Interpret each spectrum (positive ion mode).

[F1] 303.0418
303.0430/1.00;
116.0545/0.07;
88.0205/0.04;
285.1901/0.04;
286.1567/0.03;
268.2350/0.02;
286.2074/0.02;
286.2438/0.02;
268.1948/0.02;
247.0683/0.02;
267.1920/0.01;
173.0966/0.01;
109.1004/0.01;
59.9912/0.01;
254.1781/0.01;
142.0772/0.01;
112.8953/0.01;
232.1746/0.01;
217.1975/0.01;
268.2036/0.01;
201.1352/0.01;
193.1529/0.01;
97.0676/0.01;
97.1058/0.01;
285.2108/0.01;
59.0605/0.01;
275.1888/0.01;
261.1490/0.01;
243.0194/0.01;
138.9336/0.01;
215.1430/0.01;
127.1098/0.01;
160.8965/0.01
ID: By mass alone: 59.0605 C2H7N2+. RT = 41 s

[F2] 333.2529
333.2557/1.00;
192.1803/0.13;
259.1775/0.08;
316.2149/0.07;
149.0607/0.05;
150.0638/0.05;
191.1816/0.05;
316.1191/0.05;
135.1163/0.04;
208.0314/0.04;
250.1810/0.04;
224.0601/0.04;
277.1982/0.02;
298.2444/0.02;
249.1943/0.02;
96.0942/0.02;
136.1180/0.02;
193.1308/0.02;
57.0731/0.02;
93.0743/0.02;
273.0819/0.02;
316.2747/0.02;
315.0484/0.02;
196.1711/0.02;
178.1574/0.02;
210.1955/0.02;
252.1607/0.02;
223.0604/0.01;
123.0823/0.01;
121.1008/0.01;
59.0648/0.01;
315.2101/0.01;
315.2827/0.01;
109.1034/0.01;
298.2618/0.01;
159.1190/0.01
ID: By mass alone: 135.1163 C10H15+, 121.1008 C9H13+. RT = 49 s

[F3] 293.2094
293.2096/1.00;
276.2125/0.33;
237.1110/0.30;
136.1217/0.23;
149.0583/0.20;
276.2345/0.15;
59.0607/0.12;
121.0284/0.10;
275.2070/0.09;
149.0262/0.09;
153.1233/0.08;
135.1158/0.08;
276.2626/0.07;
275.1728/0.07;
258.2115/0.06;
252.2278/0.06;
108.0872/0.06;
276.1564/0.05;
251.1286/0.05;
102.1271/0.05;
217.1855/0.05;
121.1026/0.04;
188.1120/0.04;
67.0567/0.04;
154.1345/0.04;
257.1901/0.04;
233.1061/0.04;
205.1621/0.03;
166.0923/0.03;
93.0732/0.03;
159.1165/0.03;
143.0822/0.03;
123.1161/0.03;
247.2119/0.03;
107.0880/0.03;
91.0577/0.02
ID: Mass differences fit 2 H2O to 257.1901. By mass alone: 159.1165 C12H15+, 123.1161 C9H15+, 102.1271 C6H16N+, 59.0607 C2H7N2+. RT = 75 s

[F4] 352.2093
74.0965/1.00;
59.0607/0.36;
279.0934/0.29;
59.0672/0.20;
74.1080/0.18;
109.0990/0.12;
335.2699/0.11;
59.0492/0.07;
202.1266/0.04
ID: By mass alone: 74.0965 C4H12N+, 59.0607 C2H7N2+, 59.0492 C3H7O+. RT = 83 s

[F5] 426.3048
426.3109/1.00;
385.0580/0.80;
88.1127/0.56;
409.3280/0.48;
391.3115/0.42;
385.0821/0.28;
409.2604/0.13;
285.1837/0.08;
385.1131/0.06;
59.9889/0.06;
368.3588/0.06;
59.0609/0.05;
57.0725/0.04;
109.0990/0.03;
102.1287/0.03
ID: By mass alone: 88.1127 C5H14N+, 59.0609 C2H7N2+. RT = 83 s

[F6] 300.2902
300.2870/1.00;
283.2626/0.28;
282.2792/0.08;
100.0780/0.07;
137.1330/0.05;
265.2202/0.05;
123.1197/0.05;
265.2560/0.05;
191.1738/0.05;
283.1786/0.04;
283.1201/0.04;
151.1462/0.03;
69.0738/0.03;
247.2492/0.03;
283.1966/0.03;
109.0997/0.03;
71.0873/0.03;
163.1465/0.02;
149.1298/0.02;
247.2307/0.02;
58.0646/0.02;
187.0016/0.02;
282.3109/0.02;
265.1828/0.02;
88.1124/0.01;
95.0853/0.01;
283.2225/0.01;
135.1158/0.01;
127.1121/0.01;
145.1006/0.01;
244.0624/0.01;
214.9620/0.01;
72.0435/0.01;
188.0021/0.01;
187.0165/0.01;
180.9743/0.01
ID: Candidate ion formulas, none certain: C18H38NO2+, score 0.79. The first would be C18H37NO2 as [M+H]+. Assuming C18H38NO2+: assigned ions: 283.2626 C18H35O2+, 282.2792 C18H36NO+, 137.1330 C10H17+, 127.1121 C8H15O+, 95.0853 C7H11+, 88.1124 C5H14N+, 58.0646 C3H8N+. Mass differences fit H2O to 282.2792. RT = 90 s

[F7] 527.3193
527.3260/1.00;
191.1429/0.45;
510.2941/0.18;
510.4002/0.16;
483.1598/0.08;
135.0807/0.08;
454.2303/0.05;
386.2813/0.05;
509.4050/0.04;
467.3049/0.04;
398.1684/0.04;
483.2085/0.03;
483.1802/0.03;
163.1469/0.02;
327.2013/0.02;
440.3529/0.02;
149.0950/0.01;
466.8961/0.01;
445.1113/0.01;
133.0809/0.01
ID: Mass differences fit NH3 to 510.2941. By mass alone: 135.0807 C9H11O+. RT = 94 s

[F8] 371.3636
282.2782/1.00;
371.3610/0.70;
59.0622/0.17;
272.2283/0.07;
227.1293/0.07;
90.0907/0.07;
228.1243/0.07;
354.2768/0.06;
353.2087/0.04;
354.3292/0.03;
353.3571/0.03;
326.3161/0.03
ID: Candidate ion formulas, none certain: C22H47N2O2+, score 0.24. By mass alone: 90.0907 C4H12NO+. RT = 101 s

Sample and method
Organism or sample type: Mus musculus
Time: 16 weeks of age
Treatment: high-fat diet
Strain: C57BL/6
Material: dorsal root ganglia
Title: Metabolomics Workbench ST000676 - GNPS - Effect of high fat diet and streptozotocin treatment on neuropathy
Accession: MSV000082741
